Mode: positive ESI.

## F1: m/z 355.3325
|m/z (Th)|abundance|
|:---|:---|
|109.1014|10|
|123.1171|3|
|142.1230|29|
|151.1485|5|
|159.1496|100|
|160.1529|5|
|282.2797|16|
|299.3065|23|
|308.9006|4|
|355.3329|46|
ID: Tentative formulas, best first: C21H43N2O2+ (score 0.53, explains 80%). Top candidate: [M+H]+ of C21H42N2O2. If C21H43N2O2+: fragment formulas: 299.3065 C18H39N2O+, 282.2797 C18H36NO+, 159.1496 C8H19N2O+, 151.1485 C11H19+, 142.1230 C8H16NO+, 109.1014 C8H13+. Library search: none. RT 445 s.

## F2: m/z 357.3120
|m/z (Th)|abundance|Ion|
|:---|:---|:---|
|102.0916|29|C5H12NO+|
|113.0599|3||
|119.1182|4||
|123.0807|3||
|144.1022|7|C7H14NO2+|
|161.1288|47|C7H17N2O2+|
|201.1233|3||
|301.2856|18|C17H37N2O2+ loss of C3H4O|
|315.3013|100|C18H39N2O2+ loss of C2H2O|
|316.3044|9||
|357.3121|25|C20H41N2O3+ precursor|
ID: Tentative composition C20H41N2O3+. RT 435 s.

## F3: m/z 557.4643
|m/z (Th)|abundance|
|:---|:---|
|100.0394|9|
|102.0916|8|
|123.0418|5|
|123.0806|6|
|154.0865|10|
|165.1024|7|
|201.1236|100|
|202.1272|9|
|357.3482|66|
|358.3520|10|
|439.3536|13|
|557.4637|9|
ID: Low-mass fragments fit 165.1024 C9H13N2O+, 154.0865 C8H12NO2+, 123.0806 C8H11O+, 102.0916 C5H12NO+, 100.0394 C4H6NO2+. Tentative formulas, best first: C30H61N4O5+ (score 0.09, explains 78%). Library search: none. RT 454 s.

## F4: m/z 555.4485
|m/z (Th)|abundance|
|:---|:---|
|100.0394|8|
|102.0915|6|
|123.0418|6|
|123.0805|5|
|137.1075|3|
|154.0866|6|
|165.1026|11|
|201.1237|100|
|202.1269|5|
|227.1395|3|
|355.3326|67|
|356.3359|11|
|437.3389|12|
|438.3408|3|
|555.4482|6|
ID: Low-mass fragments fit 165.1026 C9H13N2O+, 154.0866 C8H12NO2+, 102.0915 C5H12NO+, 100.0394 C4H6NO2+. Tentative formulas, best first: C30H59N4O5+ (score 0.11, explains 72%). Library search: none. RT 437 s.

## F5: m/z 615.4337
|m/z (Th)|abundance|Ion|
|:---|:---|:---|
|100.0395|5|C4H6NO2+|
|102.0916|4|C5H12NO+|
|154.0865|6|C8H12NO2+|
|165.1025|7|C9H13N2O+|
|184.0975|4||
|201.1237|75|C9H17N2O3+|
|202.1272|5||
|283.1293|37|C13H19N2O5+|
|301.1400|100|C13H21N2O6+|
|302.1436|8||
|315.3013|14|C18H39N2O2+|
|397.3068|11|C22H41N2O4+|
ID: Tentatively CC(C)CCCCCCCCCC(=O)N(O)CCCCCNC(=O)CCC(=O)N(O)CCCCCNC(=O)CCC(=O)O or a related isomer (C31H58N4O8, [M+H]+). Class: Fatty Acyls. RT 416 s.
Structure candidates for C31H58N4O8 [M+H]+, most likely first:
CC(C)CCCCCCCCCC(=O)N(O)CCCCCNC(=O)CCC(=O)N(O)CCCCCNC(=O)CCC(=O)O (0.16)
CCCCCCCCCCCCC(=O)N(O)CCCCCNC(=O)CCC(=O)N(O)CCCCCNC(=O)CCC(=O)O (in silico) (0.04)
other (0.80)

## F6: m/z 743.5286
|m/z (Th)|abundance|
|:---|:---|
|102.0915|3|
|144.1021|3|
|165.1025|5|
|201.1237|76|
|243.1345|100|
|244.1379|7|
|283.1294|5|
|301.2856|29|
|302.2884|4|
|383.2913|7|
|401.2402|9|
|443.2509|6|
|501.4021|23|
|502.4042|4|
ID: Tentative formulas, best first: C37H71N6O9+ (score 0.82, explains 87%). Top candidate: [M+H]+ of C37H70N6O9. If C37H71N6O9+: fragments: 501.4021 C26H53N4O5+, 443.2509 C20H35N4O7+, 401.2402 C18H33N4O6+, 301.2856 C17H37N2O2+, 243.1345 C11H19N2O4+, 201.1237 C9H17N2O3+, 165.1025 C9H13N2O+. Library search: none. RT 394 s.

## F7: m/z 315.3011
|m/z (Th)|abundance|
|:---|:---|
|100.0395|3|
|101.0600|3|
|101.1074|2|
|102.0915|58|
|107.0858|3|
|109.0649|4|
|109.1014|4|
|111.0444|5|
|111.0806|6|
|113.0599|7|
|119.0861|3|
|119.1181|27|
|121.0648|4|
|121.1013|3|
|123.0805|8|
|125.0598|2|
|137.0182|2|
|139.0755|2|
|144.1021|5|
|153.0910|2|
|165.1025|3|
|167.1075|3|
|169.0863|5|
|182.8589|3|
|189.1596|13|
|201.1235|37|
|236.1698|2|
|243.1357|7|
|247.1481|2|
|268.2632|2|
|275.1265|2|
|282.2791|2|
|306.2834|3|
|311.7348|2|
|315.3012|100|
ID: Low-mass fragments fit 144.1021 C7H14NO2+, 119.1181 C5H15N2O+, 113.0599 C6H9O2+, 111.0806 C7H11O+, 111.0444 C6H7O2+, 109.1014 C8H13+, 109.0649 C7H9O+, 102.0915 C5H12NO+, 101.0600 C5H9O2+, 100.0395 C4H6NO2+. No formula scored well. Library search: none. RT 449 s.

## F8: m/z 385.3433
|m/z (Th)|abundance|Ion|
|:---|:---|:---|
|102.0916|38|C5H12NO+|
|119.1181|7|C5H15N2O+|
|123.0419|5||
|123.0806|4||
|137.0576|3||
|144.1021|7|C7H14NO2+|
|161.1288|49|C7H17N2O2+|
|175.1444|4|C8H19N2O2+|
|197.0785|3||
|201.1236|22|C9H17N2O3+|
|243.1340|6||
|255.1212|5||
|315.3012|4||
|329.3168|34|C19H41N2O2+ loss of C3H4O|
|330.3201|4||
|343.3326|100|C20H43N2O2+ loss of C2H2O|
|344.3362|14||
|385.3432|28|C22H45N2O3+ precursor|
ID: Tentative composition C22H45N2O3+. RT 466 s.

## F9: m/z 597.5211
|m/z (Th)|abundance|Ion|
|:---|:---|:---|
|115.0868|100|C5H11N2O+|
|116.0707|4|C5H10NO2+|
|123.0418|4||
|137.0575|3||
|158.9646|3||
|226.9520|10||
|240.9679|5||
|242.9259|5||
|256.9417|6||
|319.2748|15|C20H35N2O+|
|337.2856|52|C20H37N2O2+|
|338.2697|10|C20H36NO3+|
|338.2892|6||
|355.2964|34|C20H39N2O3+|
|357.3114|6|C20H41N2O3+|
|373.3073|4||
|579.5112|3||
|597.5209|13|C35H69N2O5+ precursor|
ID: Ion C35H69N2O5+, likely [M+H]+ of C35H68N2O5; structure open. Class: Carboxylic acids and derivatives. RT 646 s.
Structure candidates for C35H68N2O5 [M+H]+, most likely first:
CCCCCCCCCCCCC(CC(=O)NC(CCCN)C(=O)O)OC(=O)CCCCCCCCCCCC(C)C (in silico) (0.07)
CC(C)CCCCCCCCCCCC(=O)OC(CCCCCCCCCC(C)C)CC(=O)NC(CCCN)C(=O)O (in silico) (0.05)
other (0.88)

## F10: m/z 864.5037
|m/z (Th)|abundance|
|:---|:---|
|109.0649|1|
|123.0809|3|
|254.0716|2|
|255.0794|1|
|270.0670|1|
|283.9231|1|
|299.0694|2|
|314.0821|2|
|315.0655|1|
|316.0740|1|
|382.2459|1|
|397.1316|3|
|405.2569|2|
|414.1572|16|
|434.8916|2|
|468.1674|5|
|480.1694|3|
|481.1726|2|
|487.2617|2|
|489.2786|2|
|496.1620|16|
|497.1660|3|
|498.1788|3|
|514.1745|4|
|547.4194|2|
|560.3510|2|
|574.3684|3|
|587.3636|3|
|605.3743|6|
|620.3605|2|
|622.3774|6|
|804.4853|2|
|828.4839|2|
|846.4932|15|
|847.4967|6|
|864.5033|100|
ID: Neutral losses: H2O to 846.4932, C2H4O2 to 804.4853. Low-mass fragments fit 123.0809 C8H11O+, 109.0649 C7H9O+. No formula scored well. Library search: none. RT 447 s.

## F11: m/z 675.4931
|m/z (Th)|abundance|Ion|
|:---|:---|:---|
|128.0321|1|C3H7NNaO3+|
|348.2519|1|C19H35NNaO3+|
|417.2745|1||
|435.2841|9||
|435.3128|1||
|436.2872|1||
|570.4508|2||
|571.4543|1||
|588.4611|10||
|589.4637|2||
|613.4937|1|C36H66N2NaO4+ loss of CH2O3|
|657.4827|5|C37H66N2NaO6+ loss of H2O|
|658.4833|1||
|675.4933|100|C37H68N2NaO7+ precursor|
ID: Tentatively CC(C)CCCCCCCC=CCCC(=O)OC(CCCCCCCCCCCC(C)C)CC(=O)NCC(=O)NC(CO)C(=O)O or a related isomer (C37H68N2O7, [M+Na]+). RT 563 s.
Structure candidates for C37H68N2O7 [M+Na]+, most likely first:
CC(C)CCCCCCCC=CCCC(=O)OC(CCCCCCCCCCCC(C)C)CC(=O)NCC(=O)NC(CO)C(=O)O (0.38)
CCCCCC=CCCCCCCCC(=O)OC(CCCCCCCC)CCCCCCCC(=O)NCC(=O)NC(CO)C(=O)O (0.13)
CCCCCC=CCCCCCCCC(=O)OC(CCCCCCC)CCCCCCCCC(=O)NCC(=O)NC(CO)C(=O)O (in silico) (0.03)
other (0.46)

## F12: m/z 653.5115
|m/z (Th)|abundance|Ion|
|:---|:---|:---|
|106.0501|37|C3H8NO3+|
|107.0858|3||
|109.1014|5|C8H13+|
|111.1170|8|C8H15+|
|116.0345|4||
|121.1013|8|C9H13+|
|123.1169|7|C9H15+|
|135.1171|8|C10H15+|
|137.1328|4||
|145.0611|100|C5H9N2O3+|
|149.1328|4|C11H17+|
|151.1487|3||
|163.0716|4|C5H11N2O4+|
|187.0721|3||
|233.2269|24|C17H29+|
|234.2298|5||
|251.2375|30|C17H31O+|
|280.2642|80|C18H34NO+|
|281.2667|9||
|298.2754|11|C18H36NO2+|
|308.2592|93|C19H34NO2+|
|309.2621|15||
|326.2697|18|C19H36NO3+|
|327.2729|3||
|328.2486|8|C18H34NO4+|
|395.2659|4||
|395.2914|72|C22H39N2O4+|
|396.2950|11||
|413.3020|39|C22H41N2O5+|
|414.3052|8||
|635.5007|4|C37H67N2O6+ loss of H2O|
ID: Tentatively CCCCCC=CCCCCCCCC(=O)OC(CCCCCCCC)CCCCCCCC(=O)NCC(=O)NC(CO)C(=O)O or a related isomer (C37H68N2O7, [M+H]+). Class: Carboxylic acids and derivatives. RT 563 s.
Structure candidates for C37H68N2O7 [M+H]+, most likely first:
CC(C)CCCCCCCC=CCCC(=O)OC(CCCCCCCCCCCC(C)C)CC(=O)NCC(=O)NC(CO)C(=O)O (0.30)
CCCCCC=CCCCCCCCC(=O)OC(CCCCCCCC)CCCCCCCC(=O)NCC(=O)NC(CO)C(=O)O (0.08)
other (0.62)

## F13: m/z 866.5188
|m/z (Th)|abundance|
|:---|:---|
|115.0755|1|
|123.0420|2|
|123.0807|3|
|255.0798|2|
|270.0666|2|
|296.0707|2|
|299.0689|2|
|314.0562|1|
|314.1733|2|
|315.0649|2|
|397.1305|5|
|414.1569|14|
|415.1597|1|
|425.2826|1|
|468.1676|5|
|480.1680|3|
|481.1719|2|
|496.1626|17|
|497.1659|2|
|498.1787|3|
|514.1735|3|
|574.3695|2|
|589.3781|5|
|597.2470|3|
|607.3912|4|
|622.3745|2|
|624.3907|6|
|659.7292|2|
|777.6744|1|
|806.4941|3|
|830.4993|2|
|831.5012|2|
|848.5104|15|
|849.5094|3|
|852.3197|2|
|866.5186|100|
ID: Neutral losses: H2O to 848.5104, 2 H2O to 830.4993. Low-mass fragments fit 123.0807 C8H11O+, 115.0755 C6H11O2+. No formula scored well. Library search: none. RT 465 s.

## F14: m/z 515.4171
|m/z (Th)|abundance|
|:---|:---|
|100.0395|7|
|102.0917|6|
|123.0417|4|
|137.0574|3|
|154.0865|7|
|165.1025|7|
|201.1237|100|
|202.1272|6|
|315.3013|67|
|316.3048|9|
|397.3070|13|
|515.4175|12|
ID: Low-mass fragments fit 165.1025 C9H13N2O+, 154.0865 C8H12NO2+, 102.0917 C5H12NO+, 100.0395 C4H6NO2+. Tentative formulas, best first: C27H55N4O5+ (score 0.09, explains 80%). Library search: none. RT 410 s.

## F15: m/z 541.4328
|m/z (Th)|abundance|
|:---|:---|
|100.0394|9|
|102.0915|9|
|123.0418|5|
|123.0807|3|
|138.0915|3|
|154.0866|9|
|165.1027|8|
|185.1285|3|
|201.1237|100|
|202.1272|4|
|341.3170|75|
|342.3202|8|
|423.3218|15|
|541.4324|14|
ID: Low-mass fragments fit 165.1027 C9H13N2O+, 154.0866 C8H12NO2+, 102.0915 C5H12NO+, 100.0394 C4H6NO2+. Tentative formulas, best first: C29H57N4O5+ (score 0.25, explains 83%). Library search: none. RT 429 s.

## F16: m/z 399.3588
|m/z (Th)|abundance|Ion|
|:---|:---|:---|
|102.0915|21|C5H12NO+|
|119.1181|4|C5H15N2O+|
|175.1444|16|C8H19N2O2+|
|201.1237|15|C9H17N2O3+|
|243.1344|4||
|343.3326|100|C20H43N2O2+ loss of C3H4O|
|344.3360|13||
|399.3589|12|C23H47N2O3+ precursor|
ID: Tentative composition C23H47N2O3+. RT 475 s.

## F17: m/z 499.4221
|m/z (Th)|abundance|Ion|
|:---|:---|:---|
|100.0395|7|C4H6NO2+|
|168.1023|16|C9H14NO2+|
|185.1288|100|C9H17N2O2+|
|186.1323|5||
|315.3013|23|C18H39N2O2+|
|316.3048|3||
|381.3130|3||
|397.3072|8|C22H41N2O4+|
|499.4229|58|C27H55N4O4+ precursor|
ID: Tentative composition C27H55N4O4+. RT 360 s.

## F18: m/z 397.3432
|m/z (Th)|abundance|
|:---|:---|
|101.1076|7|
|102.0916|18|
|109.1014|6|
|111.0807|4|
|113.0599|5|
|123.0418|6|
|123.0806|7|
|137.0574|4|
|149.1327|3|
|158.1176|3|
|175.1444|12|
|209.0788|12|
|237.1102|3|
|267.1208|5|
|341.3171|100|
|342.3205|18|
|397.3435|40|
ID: Low-mass fragments fit 123.0806 C8H11O+, 113.0599 C6H9O2+, 109.1014 C8H13+, 102.0916 C5H12NO+, 101.1076 C5H13N2+. Tentative formulas, best first: C23H45N2O3+ (score 0.30, explains 68%). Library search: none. RT 465 s.

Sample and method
Species: Mucilaginibacter sp. YR332
Acquired on: Q Exactive
This injection: extract: methanol-water (1:1); method: C18 reverse phase, positive mode, Q Exactive; medium: R2A; strain: Mucilaginibacter sp. YR332; material: culture supernatant
Title: Populus trees 153 microbial isolates
Keywords: Populus tree, Plant-microbiome
